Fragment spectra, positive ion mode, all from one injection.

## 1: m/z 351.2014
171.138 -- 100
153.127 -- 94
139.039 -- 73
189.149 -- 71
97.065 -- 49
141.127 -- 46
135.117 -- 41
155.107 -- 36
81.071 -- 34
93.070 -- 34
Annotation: C16H31O8+; most likely C16H30O8 as [M+H]+. No structure assigned. (p = 0.78). Energy setting: 27.5.
Annotated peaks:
81.071 = C6H9+
93.070 = C7H9+
97.065 = C6H9O+
135.117 = C10H15+
139.039 = C7H7O3+
141.127 = C9H17O+
153.127 = C10H17O+ (C6H14O7 lost)
155.107 = C9H15O2+ (C7H16O6 lost)
171.138 = C10H19O2+ (C6H12O6 lost)
189.149 = C10H21O3+ (C6H10O5 lost)

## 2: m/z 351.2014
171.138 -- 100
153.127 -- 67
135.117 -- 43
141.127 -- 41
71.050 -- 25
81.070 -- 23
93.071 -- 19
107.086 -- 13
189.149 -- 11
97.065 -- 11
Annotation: C16H31O8+; most likely C16H30O8 as [M+H]+. No structure assigned. (p = 0.78). Energy setting: 27.5.
Annotated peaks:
71.050 = C4H7O+
81.070 = C6H9+
93.071 = C7H9+
97.065 = C6H9O+
107.086 = C8H11+
135.117 = C10H15+
141.127 = C9H17O+
153.127 = C10H17O+ (C6H14O7 lost)
171.138 = C10H19O2+ (C6H12O6 lost)
189.149 = C10H21O3+ (C6H10O5 lost)

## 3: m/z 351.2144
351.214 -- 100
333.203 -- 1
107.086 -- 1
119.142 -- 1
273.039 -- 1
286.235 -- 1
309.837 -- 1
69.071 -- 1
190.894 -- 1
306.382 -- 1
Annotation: Tentative composition C18H32NaO5+. Energy setting: 27.5.

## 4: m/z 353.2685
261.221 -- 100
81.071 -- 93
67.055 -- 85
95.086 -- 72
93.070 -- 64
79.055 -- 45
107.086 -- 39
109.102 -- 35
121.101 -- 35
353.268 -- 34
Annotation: Tentatively the lipid MG 18:3 (C21H36O4, [M+H]+). (p = 0.57). Energy setting: 27.5.
Annotated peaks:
67.055 = C5H7+
79.055 = C6H7+
81.071 = C6H9+
93.070 = C7H9+
95.086 = C7H11+
107.086 = C8H11+
109.102 = C8H13+
121.101 = C9H13+
261.221 = C18H29O+ (C3H8O3 lost)
353.268 = precursor

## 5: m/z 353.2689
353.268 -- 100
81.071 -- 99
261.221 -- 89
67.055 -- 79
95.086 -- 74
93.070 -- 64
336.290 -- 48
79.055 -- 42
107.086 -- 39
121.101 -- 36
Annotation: Tentatively the lipid MG 18:3 (C21H36O4, [M+H]+). (p = 0.56). Energy setting: 27.5.
Annotated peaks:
67.055 = C5H7+
79.055 = C6H7+
81.071 = C6H9+
93.070 = C7H9+
95.086 = C7H11+
107.086 = C8H11+
121.101 = C9H13+
261.221 = C18H29O+ (C3H8O3 lost)
353.268 = precursor

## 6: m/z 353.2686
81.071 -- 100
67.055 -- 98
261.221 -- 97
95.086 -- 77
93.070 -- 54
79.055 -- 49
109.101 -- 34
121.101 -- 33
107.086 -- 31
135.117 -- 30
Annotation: Tentatively the lipid MG 18:3 (C21H36O4, [M+H]+). (p = 0.57). Energy setting: 27.5.
Annotated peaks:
67.055 = C5H7+
79.055 = C6H7+
81.071 = C6H9+
93.070 = C7H9+
95.086 = C7H11+
107.086 = C8H11+
109.101 = C8H13+
121.101 = C9H13+
135.117 = C10H15+
261.221 = C18H29O+ (C3H8O3 lost)

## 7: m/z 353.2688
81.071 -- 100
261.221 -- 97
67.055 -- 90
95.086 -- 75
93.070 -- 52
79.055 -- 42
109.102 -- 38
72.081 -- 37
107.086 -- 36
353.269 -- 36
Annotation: Tentatively the lipid MG 18:3 (C21H36O4, [M+H]+). (p = 0.57). Energy setting: 27.5.
Annotated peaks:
67.055 = C5H7+
79.055 = C6H7+
81.071 = C6H9+
93.070 = C7H9+
95.086 = C7H11+
107.086 = C8H11+
109.102 = C8H13+
261.221 = C18H29O+ (C3H8O3 lost)
353.269 = precursor

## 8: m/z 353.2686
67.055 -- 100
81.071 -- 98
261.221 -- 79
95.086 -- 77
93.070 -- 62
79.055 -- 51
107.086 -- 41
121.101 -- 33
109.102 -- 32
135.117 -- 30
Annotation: Tentatively the lipid MG 18:3 (C21H36O4, [M+H]+). (p = 0.57). Energy setting: 27.5.
Annotated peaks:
67.055 = C5H7+
79.055 = C6H7+
81.071 = C6H9+
93.070 = C7H9+
95.086 = C7H11+
107.086 = C8H11+
109.102 = C8H13+
121.101 = C9H13+
135.117 = C10H15+
261.221 = C18H29O+ (C3H8O3 lost)

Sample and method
Species named by the depositors: Ardisia japonica
Mass spectrometer: Q Exactive
Study: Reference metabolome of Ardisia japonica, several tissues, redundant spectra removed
